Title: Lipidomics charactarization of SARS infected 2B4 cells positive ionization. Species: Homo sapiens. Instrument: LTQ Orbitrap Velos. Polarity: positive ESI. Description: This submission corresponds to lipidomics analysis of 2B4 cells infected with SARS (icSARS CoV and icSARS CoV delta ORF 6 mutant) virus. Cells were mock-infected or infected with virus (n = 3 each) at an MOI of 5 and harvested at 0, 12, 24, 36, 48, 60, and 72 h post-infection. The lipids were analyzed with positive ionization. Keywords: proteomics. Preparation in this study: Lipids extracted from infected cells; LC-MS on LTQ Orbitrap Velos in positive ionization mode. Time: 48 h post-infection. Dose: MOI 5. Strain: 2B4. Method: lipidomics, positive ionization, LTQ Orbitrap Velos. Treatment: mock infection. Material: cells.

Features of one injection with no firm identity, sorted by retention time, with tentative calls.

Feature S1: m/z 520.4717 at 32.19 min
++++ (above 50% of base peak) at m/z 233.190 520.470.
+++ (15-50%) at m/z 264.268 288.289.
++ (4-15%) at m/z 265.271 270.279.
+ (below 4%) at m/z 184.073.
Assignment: Formula candidates: C33H62NO3+, score 0.81. If right, neutral C33H61NO3, [M+H]+. If C33H62NO3+: assigned ions: 288.289 C17H38NO2+, 270.279 C17H36NO+, 264.268 C18H34N+, 233.190 C16H25O+. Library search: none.

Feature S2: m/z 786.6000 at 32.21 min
++++ (above 50% of base peak) at m/z 184.017 [C7H7NO3P+].
+++ (15-50%) at m/z 601.561 768.625.
++ (4-15%) at m/z 522.377 645.541.
+ (below 4%) at m/z 184.923 504.431 632.642 701.562 767.648 769.636.
Assignment: Tentative composition C44H85NO8P+. This scan alone may not settle the call. (p = 0.87)

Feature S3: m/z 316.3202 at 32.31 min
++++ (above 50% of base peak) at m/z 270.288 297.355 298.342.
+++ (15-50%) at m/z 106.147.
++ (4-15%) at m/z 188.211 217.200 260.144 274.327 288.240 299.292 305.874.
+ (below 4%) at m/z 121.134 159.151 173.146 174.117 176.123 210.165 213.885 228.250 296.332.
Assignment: Tentative composition C19H42NO2+. Some main peaks are unassigned, so the spectrum may be mixed.

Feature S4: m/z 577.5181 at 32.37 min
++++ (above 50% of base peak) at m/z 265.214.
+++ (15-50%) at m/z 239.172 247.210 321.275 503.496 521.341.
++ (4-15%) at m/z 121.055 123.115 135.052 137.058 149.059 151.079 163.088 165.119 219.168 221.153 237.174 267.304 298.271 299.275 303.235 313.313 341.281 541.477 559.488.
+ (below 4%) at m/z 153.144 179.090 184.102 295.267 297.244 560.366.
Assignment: Tentative composition C37H69O4+. This scan alone may not settle the call.

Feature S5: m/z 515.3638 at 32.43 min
++++ (above 50% of base peak) at m/z 403.239 [C24H36O3P+].
+++ (15-50%) at m/z 459.302 [C28H44O3P+ (loss of C4H8)].
++ (4-15%) at m/z 347.177 [C20H28O3P+] 515.365 [C32H52O3P+ (precursor)].
Assignment: [M+H]+ of C32H51O3P; a weak lead is Irgafos 38, CCOP(Oc1c(C)cc(C(C)(C)C)cc1C(C)(C)C)Oc1c(C)cc(C(C)(C)C)cc1C(C)(C)C or something close to it. (p = 0.52).
Possible structures for C32H51O3P [M+H]+ (probability): 0.21 Irgafos 38, CCOP(Oc1c(C)cc(C(C)(C)C)cc1C(C)(C)C)Oc1c(C)cc(C(C)(C)C)cc1C(C)(C)C; 0.07 CCCCOP(Oc1ccc(C(C)(C)C)cc1C(C)(C)C)Oc1ccc(C(C)(C)C)cc1C(C)(C)C (in silico); 0.07 tert-butyl bis(2,4-ditert-butylphenyl) phosphite, CC(C)(C)OP(Oc1ccc(C(C)(C)C)cc1C(C)(C)C)Oc1ccc(C(C)(C)C)cc1C(C)(C)C; 0.65 not listed

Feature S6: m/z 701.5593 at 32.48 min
++++ (above 50% of base peak) at m/z 184.076 [C12H10NO+].
+++ (15-50%) at m/z 642.466.
++ (4-15%) at m/z 641.477 683.614.
+ (below 4%) at m/z 496.407 497.381 518.465.
Assignment: C39H78N2O6P+; most likely C39H77N2O6P as [M+H]+. No structure assigned. This scan alone may not settle the call. (p = 0.79)

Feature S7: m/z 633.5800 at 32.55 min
++++ (above 50% of base peak) at m/z 95.086 [C7H11+] 97.101 [C7H13+] 109.101 [C8H13+] 633.581 [C41H77O4+ (precursor)].
+++ (15-50%) at m/z 111.117 [C8H15+] 121.101 [C9H13+] 123.117 [C9H15+] 135.117 [C10H15+] 137.132 [C10H17+] 293.284 [C20H37O+].
++ (4-15%) at m/z 93.070 [C7H9+] 96.089 107.085 [C8H11+] 125.132 [C9H17+] 149.132 [C11H17+] 151.148 [C11H19+] 163.148 [C12H19+] 264.269 267.268 [C18H35O+] 275.273 [C20H35+] 298.311 465.219 521.281.
+ (below 4%) at m/z 99.080 110.105 113.096 122.105 141.127 165.164 177.164 179.179 184.073 193.194 385.228 409.156 577.340.
Assignment: Tentative composition C41H77O4+. (p = 0.81)

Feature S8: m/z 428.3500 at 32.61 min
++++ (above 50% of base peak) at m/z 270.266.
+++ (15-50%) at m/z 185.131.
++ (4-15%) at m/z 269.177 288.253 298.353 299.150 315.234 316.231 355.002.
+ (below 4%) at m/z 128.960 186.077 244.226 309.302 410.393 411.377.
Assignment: Tentative composition C28H46NO2+. This scan alone may not settle the call. Some main peaks are unassigned, so the spectrum may be mixed.

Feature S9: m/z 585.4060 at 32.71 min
++++ (above 50% of base peak) at m/z 473.281 [C28H42O4P+].
+++ (15-50%) at m/z 417.218 [C24H34O4P+] 529.343 [C32H50O4P+ (loss of C4H8)].
+ (below 4%) at m/z 585.405 [C36H58O4P+ (precursor)].
Assignment: Tentative composition C36H58O4P+. Likely class: Benzene and substituted derivatives. (p = 0.60)

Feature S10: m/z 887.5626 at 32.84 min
++++ (above 50% of base peak) at m/z 627.554 [C38H75O6+].
+++ (15-50%) at m/z 282.979.
++ (4-15%) at m/z 341.278 605.629 628.327 704.530 [C46H73O3P+•] 869.679.
+ (below 4%) at m/z 269.234 343.299 603.277 645.677 870.719.
Assignment: Probably PI 38:4, C47H83O13P, as [M+H]+. This scan alone may not settle the call. (p = 0.71)

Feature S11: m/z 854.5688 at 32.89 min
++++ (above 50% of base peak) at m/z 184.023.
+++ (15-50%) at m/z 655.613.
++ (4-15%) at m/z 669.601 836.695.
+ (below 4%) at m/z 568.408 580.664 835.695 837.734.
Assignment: Tentative composition C50H81NO8P+. This scan alone may not settle the call.

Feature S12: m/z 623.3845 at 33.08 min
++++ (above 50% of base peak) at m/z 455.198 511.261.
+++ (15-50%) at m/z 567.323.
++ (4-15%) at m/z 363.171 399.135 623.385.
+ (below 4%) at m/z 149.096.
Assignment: Precursor loses C4H8 to 567.323. Formula candidates: C38H56O5P+, score 0.46; C28H55N4O11+, score 0.09. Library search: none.

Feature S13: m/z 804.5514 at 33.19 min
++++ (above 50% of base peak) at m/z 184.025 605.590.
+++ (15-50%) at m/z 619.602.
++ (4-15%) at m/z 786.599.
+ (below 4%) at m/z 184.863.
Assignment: Tentative composition C46H79NO8P+.

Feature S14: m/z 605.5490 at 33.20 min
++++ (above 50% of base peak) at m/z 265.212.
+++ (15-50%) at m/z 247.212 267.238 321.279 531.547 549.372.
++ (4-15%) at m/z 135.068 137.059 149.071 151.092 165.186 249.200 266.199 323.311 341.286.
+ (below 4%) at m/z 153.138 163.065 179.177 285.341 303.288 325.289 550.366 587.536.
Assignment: Composition C39H73O4+; not identified further. This scan alone may not settle the call. Some main peaks are unassigned, so the spectrum may be mixed.

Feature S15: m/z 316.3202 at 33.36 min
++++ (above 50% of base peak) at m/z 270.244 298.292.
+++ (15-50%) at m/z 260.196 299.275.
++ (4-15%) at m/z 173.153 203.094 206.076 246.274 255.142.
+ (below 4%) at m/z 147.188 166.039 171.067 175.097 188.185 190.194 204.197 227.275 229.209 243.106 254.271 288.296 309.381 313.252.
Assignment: Tentative composition C19H42NO2+. Some main peaks are unassigned, so the spectrum may be mixed.

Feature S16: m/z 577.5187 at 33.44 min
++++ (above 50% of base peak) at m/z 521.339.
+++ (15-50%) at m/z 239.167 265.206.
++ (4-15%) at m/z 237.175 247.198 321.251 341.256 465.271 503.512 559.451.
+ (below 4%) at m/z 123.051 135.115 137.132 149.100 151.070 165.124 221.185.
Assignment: Composition C37H69O4+; not identified further. This scan alone may not settle the call. Some main peaks are unassigned, so the spectrum may be mixed.
